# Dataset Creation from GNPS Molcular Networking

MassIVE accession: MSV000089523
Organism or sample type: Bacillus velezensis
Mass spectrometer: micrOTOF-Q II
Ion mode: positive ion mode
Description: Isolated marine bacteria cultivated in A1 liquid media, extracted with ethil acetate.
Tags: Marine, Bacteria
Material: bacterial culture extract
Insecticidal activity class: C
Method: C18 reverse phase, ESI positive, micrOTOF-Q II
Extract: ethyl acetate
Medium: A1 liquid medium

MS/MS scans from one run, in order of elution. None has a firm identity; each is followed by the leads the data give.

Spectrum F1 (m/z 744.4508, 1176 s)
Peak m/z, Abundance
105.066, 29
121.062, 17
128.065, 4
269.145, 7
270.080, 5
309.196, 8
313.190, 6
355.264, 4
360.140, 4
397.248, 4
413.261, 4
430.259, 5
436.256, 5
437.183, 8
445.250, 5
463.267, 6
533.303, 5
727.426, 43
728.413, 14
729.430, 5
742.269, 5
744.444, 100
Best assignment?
Precursor loses NH3 to 727.426. Formula candidates: C33H66N3O15+, score 0.30.

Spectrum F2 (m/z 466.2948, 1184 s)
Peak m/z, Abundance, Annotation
105.067, 4, C8H9+
337.258, 4, 
355.263, 100, C24H35O2+
356.262, 15, 
373.272, 19, C24H37O3+ (loss of C5H3NO)
415.286, 11, 
464.276, 4, 
Annotation?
Ion formula probably C29H40NO4+.

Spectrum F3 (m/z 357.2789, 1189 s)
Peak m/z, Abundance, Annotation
91.052, 4, C7H7+
93.069, 2, C7H9+
95.079, 8, 
105.068, 10, C8H9+
107.084, 6, C8H11+
109.101, 4, C8H13+
117.074, 2, 
119.086, 3, C9H11+
130.069, 2, 
133.105, 5, 
136.113, 2, 
143.083, 2, C11H11+
147.117, 4, C11H15+
260.781, 1, 
275.197, 5, C18H27O2+ (loss of C6H10)
296.290, 10, 
301.211, 2, C20H29O2+ (loss of C4H8)
321.247, 3, 
339.268, 6, C24H35O+ (loss of H2O)
340.262, 2, 
355.264, 13, 
357.277, 100, C24H37O2+ (precursor)
Annotation?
Ion formula probably C24H37O2+.

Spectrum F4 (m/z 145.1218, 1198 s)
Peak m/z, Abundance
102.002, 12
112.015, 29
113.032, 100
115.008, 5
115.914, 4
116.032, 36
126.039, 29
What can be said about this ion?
Ion formula probably C8H17O2+. Much of the strong signal is not assigned to this ion.

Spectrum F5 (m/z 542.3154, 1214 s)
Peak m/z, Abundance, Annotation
105.067, 6, 
339.266, 6, C24H35O+
354.164, 4, 
442.328, 5, 
459.341, 17, 
460.348, 11, 
464.281, 100, C26H42NO4S+ (loss of C2H6O3)
465.280, 33, C26H41O7+ (loss of C2H7NS)
466.282, 10, 
540.268, 5, 
What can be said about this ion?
[M+H]+ of C28H47NO7S; best candidate, uncertain: CC(=O)OC1CCC2(C)C(C1)CC(O)C1C2CCC2(C)C(C(C)CCC(=O)NCCS(=O)(=O)O)CCC12.
Possible structures for C28H47NO7S [M+H]+ (probability): CC(=O)OC1CCC2(C)C(C1)CC(O)C1C2CCC2(C)C(C(C)CCC(=O)NCCS(=O)(=O)O)CCC12, p=68%; none of these, p=32%

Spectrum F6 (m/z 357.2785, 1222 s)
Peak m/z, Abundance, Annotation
91.050, 6, 
93.065, 4, 
95.081, 7, 
105.068, 20, C8H9+
106.070, 2, 
107.085, 14, C8H11+
109.101, 8, C8H13+
119.084, 13, C9H11+
121.098, 7, 
131.086, 3, C10H11+
133.101, 5, C10H13+
135.115, 3, C10H15+
147.114, 3, 
149.131, 2, C11H17+
261.186, 3, C17H25O2+ (loss of C7H12)
275.198, 6, C18H27O2+ (loss of C6H10)
301.215, 3, C20H29O2+ (loss of C4H8)
321.256, 6, C24H33+ (loss of 2 H2O)
322.257, 3, 
339.267, 8, C24H35O+ (loss of H2O)
340.274, 3, 
357.278, 100, C24H37O2+ (precursor)
Which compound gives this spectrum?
Ion formula probably C24H37O2+.

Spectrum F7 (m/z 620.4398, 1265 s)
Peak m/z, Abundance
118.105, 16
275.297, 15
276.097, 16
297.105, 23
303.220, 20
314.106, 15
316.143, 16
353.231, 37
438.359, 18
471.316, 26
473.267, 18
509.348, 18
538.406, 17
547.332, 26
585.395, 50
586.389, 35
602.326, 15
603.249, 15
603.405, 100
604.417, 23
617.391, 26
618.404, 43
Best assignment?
Precursor loses NH3 to 603.405, H2O + NH3 to 585.395.

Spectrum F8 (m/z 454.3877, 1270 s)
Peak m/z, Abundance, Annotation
107.084, 5, C8H11+
365.320, 100, C27H41+ (loss of H11NO4)
366.322, 26, 
383.330, 79, C27H43O+ (loss of H9NO3)
384.334, 18, 
401.343, 13, C27H45O2+ (loss of 2 H2O + NH3)
What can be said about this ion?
Tentatively 5beta-cholestane-3alpha,7alpha,12alpha,26-tetrol, CC(CO)CCCC(C)C1CCC2C3C(O)CC4CC(O)CCC4(C)C3CC(O)C12C or a related isomer (C27H48O4, [M+NH4]+).
Possible structures for C27H48O4 [M+NH4]+ (probability): Cholestane-3,7,12,25-tetrol, CC(CCCC(C)(C)O)C1CCC2C3C(O)CC4CC(O)CCC4(C)C3CC(O)C12C, p=8%; 5beta-Cholestane-3alpha,7alpha,12alpha,23-tetrol, CC(C)CC(O)CC(C)C1CCC2C3C(O)CC4CC(O)CCC4(C)C3CC(O)C12C, p=5%; 5beta-cholestane-3alpha,7alpha,12alpha,24-tetrol, CC(C)C(O)CCC(C)C1CCC2C3C(O)CC4CC(O)CCC4(C)C3CC(O)C12C, p=4%; 5beta-cholestane-3alpha,7alpha,12alpha,26-tetrol, CC(CO)CCCC(C)C1CCC2C3C(O)CC4CC(O)CCC4(C)C3CC(O)C12C, p=3%; none of these, p=80%
